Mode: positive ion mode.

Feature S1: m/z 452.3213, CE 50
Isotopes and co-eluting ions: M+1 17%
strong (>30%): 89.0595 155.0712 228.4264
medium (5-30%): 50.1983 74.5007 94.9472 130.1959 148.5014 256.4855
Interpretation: Best ion formula, uncertain: C22H46NO8+. Much of the strong signal is not assigned to this ion. Elutes at 18.0 min.

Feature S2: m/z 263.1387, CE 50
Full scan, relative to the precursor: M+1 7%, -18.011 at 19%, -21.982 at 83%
strong (>30%): 70.0650 [C4H8N+]
medium (5-30%): 86.0964 [C5H12N+] 228.4060 228.4367
weak (<5%): 82.9057 164.2503
Interpretation: Best ion formula, uncertain: C14H19N2O3+. Elutes at 18.1 min.
Candidates for C14H18N2O3 [M+H]+, with the chance of each: 0.29 Prolylyphenylalanine, O=C(O)C(Cc1ccccc1)NC(=O)C1CCCN1 | 0.71 other

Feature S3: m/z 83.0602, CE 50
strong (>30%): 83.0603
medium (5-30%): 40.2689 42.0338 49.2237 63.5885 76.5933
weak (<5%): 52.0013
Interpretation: The ion is C4H7N2+. Elutes at 18.1 min.

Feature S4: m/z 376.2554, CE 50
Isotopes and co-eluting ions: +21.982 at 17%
strong (>30%): 84.0805 [C5H10N+] 129.1026 [C6H13N2O+] 228.4118
Interpretation: Ion C16H34N5O5+, likely [M+H]+ of C16H33N5O5; structure open. Elutes at 18.1 min.
Candidates for C16H33N5O5 [M+H]+, with the chance of each: 0.21 lysylthreonyllysine, CC(O)C(NC(=O)C(N)CCCCN)C(=O)NC(CCCCN)C(=O)O | 0.06 threonyllysyllysine, CC(O)C(N)C(=O)NC(CCCCN)C(=O)NC(CCCCN)C(=O)O | 0.73 other

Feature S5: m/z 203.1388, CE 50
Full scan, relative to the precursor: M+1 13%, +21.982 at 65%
strong (>30%): 86.0963 [C5H12N+] 132.1026 [C6H14NO2+ loss of C3H5NO]
medium (5-30%): 58.7527 192.1891
Interpretation: Ion C9H19N2O3+, likely [M+H]+ of C9H18N2O3; structure open. A better scan would help confirm this. Elutes at 18.1 min.
Candidates for C9H18N2O3 [M+H]+, with the chance of each: 0.48 Ala-Leu, CC(C)CC(NC(=O)C(C)N)C(=O)O | 0.09 Ala-Ile, CCC(C)C(NC(=O)C(C)N)C(=O)O | 0.43 other

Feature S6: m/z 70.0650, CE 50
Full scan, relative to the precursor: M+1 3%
strong (>30%): 70.0651 [C4H8N+ precursor]
weak (<5%): 41.0385 [C3H5+ loss of CH3N] 43.0541 [C3H7+ loss of HCN] 68.0494
Interpretation: The ion is C4H8N+. Elutes at 18.1 min.

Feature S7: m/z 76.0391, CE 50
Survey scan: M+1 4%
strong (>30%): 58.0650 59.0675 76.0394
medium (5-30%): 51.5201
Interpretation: Best ion formula, uncertain: C2H6NO2+. Elutes at 18.1 min.

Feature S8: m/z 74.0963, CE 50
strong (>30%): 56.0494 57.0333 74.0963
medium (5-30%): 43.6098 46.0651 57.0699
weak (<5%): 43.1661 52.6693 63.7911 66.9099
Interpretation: Ion C4H12N+, likely [M+H]+ of C4H11N; structure open. The spectrum may be mixed. Elutes at 18.0 min.

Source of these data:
Organism or sample type: Escherichia coli
Acquired on: Thermo Orbitrap Exploris 240
Dose: 4x MIC
Strain: clinical isolate
Time: 2 h
Material: culture supernatant
Study: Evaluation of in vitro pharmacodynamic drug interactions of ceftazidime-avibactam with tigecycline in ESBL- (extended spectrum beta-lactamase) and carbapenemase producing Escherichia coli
